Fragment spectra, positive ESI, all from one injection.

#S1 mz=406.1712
69.913 | 4 / 85.029 | 8 (C4H5O2+) / 87.997 | 4 / 154.052 | 5 / 169.017 | 5 / 177.054 | 9 (C10H9O3+) / 190.848 | 5 / 191.070 | 13 (C11H11O3+) / 194.081 | 16 (C10H12NO3+) / 208.097 | 12 (C11H14NO3+) / 209.079 | 5 / 226.107 | 100 (C11H16NO4+) / 227.091 | 5 (C11H15O5+) / 244.118 | 80 (C11H18NO5+) / 337.863 | 10 / 337.901 | 9 / 365.210 | 5 / 406.171 | 17 (precursor)
Result: C17H28NO10+; most likely C17H27NO10 as [M+H]+. No structure assigned. (p = 0.88). Eluted at 115 s.

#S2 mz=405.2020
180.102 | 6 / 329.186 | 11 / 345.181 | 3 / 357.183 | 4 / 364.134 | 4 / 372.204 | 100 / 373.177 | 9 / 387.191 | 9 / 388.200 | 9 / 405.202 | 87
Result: Tentative formulas, best first: C21H29N2O6+ (69% of fragment height). The first would be C21H28N2O6 as [M+H]+. Assuming C21H29N2O6+: main product ions: 387.191 C21H27N2O5+, 373.177 C20H25N2O5+, 329.186 C19H25N2O3+, 180.102 C10H14NO2+. Eluted at 118 s.

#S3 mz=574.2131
136.076 | 24 (C8H10NO+) / 147.044 | 5 (C9H7O2+) / 165.055 | 46 (C9H9O3+) / 182.081 | 100 (C9H12NO3+) / 296.136 | 4 / 337.831 | 4
Result: C25H36NO14+; most likely C25H35NO14 as [M+H]+. No structure assigned. (p = 0.71). Eluted at 135 s.

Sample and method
Sample origin: Phyla scaberrima
MS platform: Orbitrap Fusion
This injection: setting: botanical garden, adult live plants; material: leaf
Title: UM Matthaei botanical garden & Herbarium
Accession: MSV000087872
